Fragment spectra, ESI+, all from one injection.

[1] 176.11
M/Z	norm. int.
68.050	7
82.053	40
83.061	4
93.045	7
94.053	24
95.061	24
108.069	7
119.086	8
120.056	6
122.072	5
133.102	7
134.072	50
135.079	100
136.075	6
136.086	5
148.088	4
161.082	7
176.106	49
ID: No confident formula. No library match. RT 556 s.

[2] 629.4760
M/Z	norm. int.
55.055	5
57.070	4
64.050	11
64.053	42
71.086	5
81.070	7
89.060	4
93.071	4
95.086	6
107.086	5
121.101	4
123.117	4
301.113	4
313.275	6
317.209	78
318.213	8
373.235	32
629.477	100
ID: Fragments with one fitting formula: 123.117 C9H15+, 107.086 C8H11+, 95.086 C7H11+, 93.071 C7H9+, 89.060 C4H9O2+, 81.070 C6H9+, 71.086 C5H11+, 57.070 C4H9+. No confident formula. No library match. RT 557 s.

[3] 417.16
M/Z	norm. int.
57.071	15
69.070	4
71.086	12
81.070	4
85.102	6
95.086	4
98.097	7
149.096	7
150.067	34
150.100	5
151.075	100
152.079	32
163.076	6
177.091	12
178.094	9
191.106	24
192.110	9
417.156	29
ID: Fragments with one fitting formula: 98.097 C6H12N+, 85.102 C6H13+, 71.086 C5H11+, 57.071 C4H9+. No confident formula. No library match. RT 558 s.

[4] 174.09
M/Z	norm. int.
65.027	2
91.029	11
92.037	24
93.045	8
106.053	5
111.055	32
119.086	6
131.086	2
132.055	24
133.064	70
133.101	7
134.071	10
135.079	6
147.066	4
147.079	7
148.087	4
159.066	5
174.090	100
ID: Fragments with one fitting formula: 132.055 C7H6N3+, 119.086 C9H11+. No confident formula. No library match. RT 558 s.

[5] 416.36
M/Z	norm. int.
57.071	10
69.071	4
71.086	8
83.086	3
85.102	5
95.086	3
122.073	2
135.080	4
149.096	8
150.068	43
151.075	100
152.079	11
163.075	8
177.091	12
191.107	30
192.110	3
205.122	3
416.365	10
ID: Fragments with one fitting formula: 149.096 C10H13O+, 71.086 C5H11+, 57.071 C4H9+. No confident formula. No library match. RT 561 s.

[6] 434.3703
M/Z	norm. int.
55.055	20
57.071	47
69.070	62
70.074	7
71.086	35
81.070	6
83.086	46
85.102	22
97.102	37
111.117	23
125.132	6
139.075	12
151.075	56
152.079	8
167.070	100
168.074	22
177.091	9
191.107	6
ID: Fragments with one fitting formula: 125.132 C9H17+, 111.117 C8H15+, 97.102 C7H13+, 85.102 C6H13+, 83.086 C6H11+, 81.070 C6H9+, 71.086 C5H11+, 69.070 C5H9+, 57.071 C4H9+, 55.055 C4H7+. No confident formula. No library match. RT 562 s.

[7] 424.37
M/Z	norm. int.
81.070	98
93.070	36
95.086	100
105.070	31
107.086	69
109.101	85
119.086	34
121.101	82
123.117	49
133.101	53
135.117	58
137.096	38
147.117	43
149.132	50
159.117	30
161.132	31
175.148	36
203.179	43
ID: Fragments with one fitting formula: 161.132 C12H17+, 159.117 C12H15+, 149.132 C11H17+, 147.117 C11H15+, 135.117 C10H15+, 133.101 C10H13+, 123.117 C9H15+, 119.086 C9H11+, 109.101 C8H13+, 107.086 C8H11+, 105.070 C8H9+, 95.086 C7H11+, 93.070 C7H9+, 81.070 C6H9+. No confident formula. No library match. RT 563 s.

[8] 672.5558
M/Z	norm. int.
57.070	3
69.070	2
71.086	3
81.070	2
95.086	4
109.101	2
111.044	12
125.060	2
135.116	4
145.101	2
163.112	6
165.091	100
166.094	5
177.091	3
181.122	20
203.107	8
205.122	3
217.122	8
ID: Fragments with one fitting formula: 111.044 C6H7O2+. No confident formula. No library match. RT 565 s.

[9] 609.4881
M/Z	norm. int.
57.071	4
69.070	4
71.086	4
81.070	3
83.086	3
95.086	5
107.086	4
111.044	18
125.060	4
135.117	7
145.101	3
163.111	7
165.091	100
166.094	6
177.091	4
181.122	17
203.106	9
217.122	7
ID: Fragments with one fitting formula: 135.117 C10H15+, 111.044 C6H7O2+. No confident formula. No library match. RT 565 s.

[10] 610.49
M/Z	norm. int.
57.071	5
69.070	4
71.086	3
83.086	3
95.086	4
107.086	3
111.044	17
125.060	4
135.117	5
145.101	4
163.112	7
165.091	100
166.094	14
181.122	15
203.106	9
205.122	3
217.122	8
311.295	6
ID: Fragments with one fitting formula: 111.044 C6H7O2+, 57.071 C4H9+. No confident formula. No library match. RT 566 s.

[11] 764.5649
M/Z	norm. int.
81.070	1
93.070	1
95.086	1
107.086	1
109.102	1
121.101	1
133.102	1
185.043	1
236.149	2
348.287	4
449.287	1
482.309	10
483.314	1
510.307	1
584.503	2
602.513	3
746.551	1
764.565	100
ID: Fragments with one fitting formula: 133.102 C10H13+, 109.102 C8H13+, 107.086 C8H11+, 95.086 C7H11+, 93.070 C7H9+, 81.070 C6H9+. No confident formula. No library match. RT 569 s.

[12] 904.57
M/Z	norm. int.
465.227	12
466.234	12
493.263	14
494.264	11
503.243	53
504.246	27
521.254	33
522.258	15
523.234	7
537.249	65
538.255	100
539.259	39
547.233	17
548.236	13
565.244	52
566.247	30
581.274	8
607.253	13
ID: [M+H]+ of C55H74N4O7; a weak lead is C=Cc1c(C)c2cc3nc(c4c5nc(cc6[nH]c(cc1[nH]2)c(C)c6CC)C(C)=C5C(=O)OC4(O)C(=O)OC)C(CCC(=O)OCC=C(C)CCCC(C)CCCC(C)CCCC(C)C)C3C or something close to it. Class: Tetrapyrroles and derivatives. The selected precursor is its M+1 isotope peak. RT 569 s.

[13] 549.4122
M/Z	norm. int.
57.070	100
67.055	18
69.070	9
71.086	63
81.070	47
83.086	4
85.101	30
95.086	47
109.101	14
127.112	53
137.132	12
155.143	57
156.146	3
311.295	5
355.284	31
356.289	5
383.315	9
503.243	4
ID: Fragments with one fitting formula: 137.132 C10H17+, 109.101 C8H13+, 95.086 C7H11+, 85.101 C6H13+, 81.070 C6H9+, 71.086 C5H11+, 69.070 C5H9+, 67.055 C5H7+, 57.070 C4H9+. No confident formula. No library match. RT 569 s.

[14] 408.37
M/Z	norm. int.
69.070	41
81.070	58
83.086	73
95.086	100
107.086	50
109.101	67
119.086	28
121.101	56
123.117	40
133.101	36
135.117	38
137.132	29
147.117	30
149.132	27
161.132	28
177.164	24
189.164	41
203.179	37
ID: Tentative composition C30H47+. The selected precursor is its M+1 isotope peak. RT 572 s.

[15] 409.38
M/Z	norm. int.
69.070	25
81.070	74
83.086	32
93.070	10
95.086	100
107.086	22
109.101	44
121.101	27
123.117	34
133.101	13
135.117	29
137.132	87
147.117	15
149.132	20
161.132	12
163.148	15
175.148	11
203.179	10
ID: Fragments with one fitting formula: 163.148 C12H19+, 161.132 C12H17+, 149.132 C11H17+, 147.117 C11H15+, 137.132 C10H17+, 135.117 C10H15+, 133.101 C10H13+, 123.117 C9H15+, 109.101 C8H13+, 107.086 C8H11+, 95.086 C7H11+, 93.070 C7H9+, 83.086 C6H11+, 81.070 C6H9+, 69.070 C5H9+. No confident formula. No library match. RT 574 s.

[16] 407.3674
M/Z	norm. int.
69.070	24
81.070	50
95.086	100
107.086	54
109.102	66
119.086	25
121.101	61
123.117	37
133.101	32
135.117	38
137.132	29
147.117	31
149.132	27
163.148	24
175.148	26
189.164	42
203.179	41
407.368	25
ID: Fragments with one fitting formula: 163.148 C12H19+, 149.132 C11H17+, 147.117 C11H15+, 137.132 C10H17+, 135.117 C10H15+, 133.101 C10H13+, 123.117 C9H15+, 119.086 C9H11+, 109.102 C8H13+, 107.086 C8H11+, 95.086 C7H11+, 81.070 C6H9+, 69.070 C5H9+. No confident formula. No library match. RT 575 s.

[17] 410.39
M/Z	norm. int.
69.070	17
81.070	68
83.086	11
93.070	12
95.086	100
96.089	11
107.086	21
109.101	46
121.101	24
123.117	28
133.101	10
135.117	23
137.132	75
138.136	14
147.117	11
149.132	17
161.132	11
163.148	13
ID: Fragments with one fitting formula: 163.148 C12H19+, 161.132 C12H17+, 149.132 C11H17+, 147.117 C11H15+, 137.132 C10H17+, 135.117 C10H15+, 133.101 C10H13+, 123.117 C9H15+, 109.101 C8H13+, 107.086 C8H11+, 95.086 C7H11+, 93.070 C7H9+, 83.086 C6H11+, 81.070 C6H9+, 69.070 C5H9+. No confident formula. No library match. RT 575 s.

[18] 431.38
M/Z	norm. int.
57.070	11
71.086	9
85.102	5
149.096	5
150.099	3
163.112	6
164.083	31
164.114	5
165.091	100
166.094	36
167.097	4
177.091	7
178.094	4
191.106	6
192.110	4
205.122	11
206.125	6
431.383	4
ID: Fragments with one fitting formula: 71.086 C5H11+, 57.070 C4H9+. No confident formula. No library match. RT 575 s.

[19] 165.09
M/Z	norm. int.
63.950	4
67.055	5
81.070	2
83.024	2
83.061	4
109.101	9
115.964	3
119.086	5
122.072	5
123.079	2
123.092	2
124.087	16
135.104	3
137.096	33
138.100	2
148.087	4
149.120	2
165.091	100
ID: Fragments with one fitting formula: 148.087 C8H10N3+, 137.096 C9H13O+, 124.087 C6H10N3+, 123.092 C7H11N2+, 119.086 C9H11+, 109.101 C8H13+, 81.070 C6H9+, 67.055 C5H7+. No confident formula. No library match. RT 576 s.

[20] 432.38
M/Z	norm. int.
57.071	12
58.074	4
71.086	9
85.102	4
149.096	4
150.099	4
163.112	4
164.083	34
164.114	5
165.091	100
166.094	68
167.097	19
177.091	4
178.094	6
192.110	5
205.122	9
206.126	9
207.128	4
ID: Fragments with one fitting formula: 71.086 C5H11+, 57.071 C4H9+. No confident formula. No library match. RT 576 s.

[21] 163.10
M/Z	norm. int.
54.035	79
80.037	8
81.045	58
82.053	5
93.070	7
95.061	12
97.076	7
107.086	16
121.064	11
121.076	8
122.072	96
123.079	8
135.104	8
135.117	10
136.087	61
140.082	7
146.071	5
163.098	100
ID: Fragments with one fitting formula: 122.072 C6H8N3+, 121.076 C7H9N2+, 107.086 C8H11+, 95.061 C5H7N2+, 93.070 C7H9+, 81.045 C4H5N2+, 54.035 C3H4N+. No confident formula. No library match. RT 576 s.

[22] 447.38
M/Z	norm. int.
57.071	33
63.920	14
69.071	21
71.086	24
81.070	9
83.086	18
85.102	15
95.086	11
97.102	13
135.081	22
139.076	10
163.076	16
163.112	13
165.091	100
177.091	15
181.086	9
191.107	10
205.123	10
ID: Fragments with one fitting formula: 135.081 C9H11O+, 97.102 C7H13+, 95.086 C7H11+, 85.102 C6H13+, 83.086 C6H11+, 81.070 C6H9+, 71.086 C5H11+, 69.071 C5H9+, 57.071 C4H9+. No confident formula. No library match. RT 577 s.

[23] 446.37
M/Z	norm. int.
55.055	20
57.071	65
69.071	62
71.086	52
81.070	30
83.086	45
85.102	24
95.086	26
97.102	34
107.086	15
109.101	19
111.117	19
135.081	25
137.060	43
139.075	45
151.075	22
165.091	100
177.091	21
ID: Tentative composition C29H49O3+. The selected precursor is its M+1 isotope peak. RT 577 s.

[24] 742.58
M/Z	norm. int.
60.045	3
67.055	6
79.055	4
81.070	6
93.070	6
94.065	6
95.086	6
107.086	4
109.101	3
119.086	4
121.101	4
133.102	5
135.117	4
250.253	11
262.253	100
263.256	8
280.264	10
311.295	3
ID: Fragments with one fitting formula: 133.102 C10H13+, 95.086 C7H11+, 94.065 C6H8N+, 93.070 C7H9+, 81.070 C6H9+, 67.055 C5H7+. No confident formula. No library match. RT 577 s.

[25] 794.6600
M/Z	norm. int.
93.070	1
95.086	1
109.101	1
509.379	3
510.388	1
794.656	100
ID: Fragments with one fitting formula: 109.101 C8H13+, 95.086 C7H11+, 93.070 C7H9+. No confident formula. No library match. RT 578 s.

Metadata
Species: Euphorbiaceae
Mass spectrometer: Q-Exactive Plus
Preparation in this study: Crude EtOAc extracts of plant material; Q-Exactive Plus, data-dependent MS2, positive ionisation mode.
Setting: New Caledonia
Extract: ethyl acetate
Material: plant crude extract
Method: Q-Exactive Plus, ddMS2, positive mode
Project: New Caledonian Euphorbiaceae part1
Repository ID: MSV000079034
